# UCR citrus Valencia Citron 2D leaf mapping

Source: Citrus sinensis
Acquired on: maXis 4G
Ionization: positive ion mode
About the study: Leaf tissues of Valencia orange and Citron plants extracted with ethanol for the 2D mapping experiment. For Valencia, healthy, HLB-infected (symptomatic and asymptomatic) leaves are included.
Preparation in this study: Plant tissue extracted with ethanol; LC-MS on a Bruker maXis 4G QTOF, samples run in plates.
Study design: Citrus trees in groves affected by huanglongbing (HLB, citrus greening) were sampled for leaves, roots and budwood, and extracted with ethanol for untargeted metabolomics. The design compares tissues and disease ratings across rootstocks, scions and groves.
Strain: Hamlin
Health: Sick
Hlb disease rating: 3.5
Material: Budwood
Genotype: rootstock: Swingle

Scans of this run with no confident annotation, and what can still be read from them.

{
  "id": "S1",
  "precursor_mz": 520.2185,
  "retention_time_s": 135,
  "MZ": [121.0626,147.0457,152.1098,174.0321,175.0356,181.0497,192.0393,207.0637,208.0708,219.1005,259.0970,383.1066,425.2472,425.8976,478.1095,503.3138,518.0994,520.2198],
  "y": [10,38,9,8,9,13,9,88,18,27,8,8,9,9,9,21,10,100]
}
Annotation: Composition C26H34NO10+; not identified further. This scan alone may not settle the call. Estimated probability 0.97.
Peaks: 181.0497: C9H9O4+; 207.0637: C11H11O4+; 219.1005: C13H15O3+; 259.0970: C15H15O4+; 520.2198: C26H34NO10+ (precursor)

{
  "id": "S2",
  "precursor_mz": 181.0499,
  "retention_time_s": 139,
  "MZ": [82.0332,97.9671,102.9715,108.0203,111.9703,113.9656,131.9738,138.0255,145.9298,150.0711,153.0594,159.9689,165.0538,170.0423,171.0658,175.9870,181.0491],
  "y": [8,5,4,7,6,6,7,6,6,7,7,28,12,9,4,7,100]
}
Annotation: Ion formula probably C9H9O4+. This spectrum alone may not be enough to confirm it.

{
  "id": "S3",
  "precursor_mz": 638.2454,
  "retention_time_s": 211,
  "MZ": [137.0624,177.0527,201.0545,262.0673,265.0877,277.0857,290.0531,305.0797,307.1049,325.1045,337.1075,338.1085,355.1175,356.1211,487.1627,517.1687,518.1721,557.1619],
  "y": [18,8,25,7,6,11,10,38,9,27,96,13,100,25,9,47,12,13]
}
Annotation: Tentatively COc1cc(C2Oc3c(OC)cc(C=CC(=O)OCC4OC(OC(C)(C)C(=O)O)C(O)C(O)C4O)cc3C2CO)ccc1O or a related isomer (C30H36O14, [M+NH4]+). Estimated probability 0.68.
Peaks: 201.0545: C12H9O3+; 277.0857: C18H13O3+; 290.0531: C10H12NO9+; 305.0797: C19H13O4+; 325.1045: C19H17O5+; 337.1075: C20H17O5+; 355.1175: C20H19O6+; 517.1687: C26H29O11+; 557.1619: C28H29O12+ (C2H11NO2 lost)
Candidates for C30H36O14 [M+NH4]+, with the chance of each: COc1cc(C2Oc3c(OC)cc(C=CC(=O)OCC4OC(OC(C)(C)C(=O)O)C(O)C(O)C4O)cc3C2CO)ccc1O 0.18; something else 0.82

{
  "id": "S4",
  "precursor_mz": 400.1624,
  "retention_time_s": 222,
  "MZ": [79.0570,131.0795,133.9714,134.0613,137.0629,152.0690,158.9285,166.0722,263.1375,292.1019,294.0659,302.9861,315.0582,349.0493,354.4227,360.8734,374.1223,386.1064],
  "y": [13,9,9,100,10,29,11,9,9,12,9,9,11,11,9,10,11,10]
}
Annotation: Ion formula probably C18H26NO9+. This scan alone may not settle the call. Estimated probability 0.83.
Peaks: 133.9714: C2NO6+; 134.0613: C8H8NO+; 152.0690: C8H10NO2+; 166.0722: C5H12NO5+; 292.1019: C11H18NO8+

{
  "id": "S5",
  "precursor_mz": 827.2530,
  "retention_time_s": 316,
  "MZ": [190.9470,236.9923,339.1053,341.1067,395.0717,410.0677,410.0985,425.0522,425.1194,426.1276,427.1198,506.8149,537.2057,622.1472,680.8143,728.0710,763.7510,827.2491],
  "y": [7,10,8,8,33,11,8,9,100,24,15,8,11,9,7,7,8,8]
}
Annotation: Tentatively Nobiletin, COc1ccc(-c2cc(=O)c3c(OC)c(OC)c(OC)c(OC)c3o2)cc1OC or a related isomer (C21H22O8, [2M+Na]+). Another ion of the same compound would help confirm this. Estimated probability 0.51.

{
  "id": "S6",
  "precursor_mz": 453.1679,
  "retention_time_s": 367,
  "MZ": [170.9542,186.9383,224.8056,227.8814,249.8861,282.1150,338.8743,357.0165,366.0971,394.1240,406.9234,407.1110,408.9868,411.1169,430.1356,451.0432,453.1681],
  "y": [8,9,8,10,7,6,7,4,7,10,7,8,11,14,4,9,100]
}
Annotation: Ion formula probably C24H30KO6+. Another ion of the same compound would help confirm this.

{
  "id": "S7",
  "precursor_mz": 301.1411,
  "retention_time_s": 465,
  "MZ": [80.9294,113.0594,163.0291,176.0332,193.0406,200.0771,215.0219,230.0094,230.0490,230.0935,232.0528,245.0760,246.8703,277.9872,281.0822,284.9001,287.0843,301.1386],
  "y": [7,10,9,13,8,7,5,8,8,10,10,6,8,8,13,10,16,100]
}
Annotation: Ion formula probably C16H22NaO4+. This scan alone may not settle the call.

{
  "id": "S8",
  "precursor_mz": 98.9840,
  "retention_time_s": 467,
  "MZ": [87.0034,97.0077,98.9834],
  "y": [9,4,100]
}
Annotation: Ion formula probably H4O4P+. May be an in-source fragment.

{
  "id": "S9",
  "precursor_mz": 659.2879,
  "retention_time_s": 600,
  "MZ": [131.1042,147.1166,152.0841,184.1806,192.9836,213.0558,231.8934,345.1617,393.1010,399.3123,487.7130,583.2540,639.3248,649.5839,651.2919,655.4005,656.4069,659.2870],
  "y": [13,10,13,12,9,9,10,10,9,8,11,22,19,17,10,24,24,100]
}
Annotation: Fragments with one fitting formula: 147.1166 C11H15+.
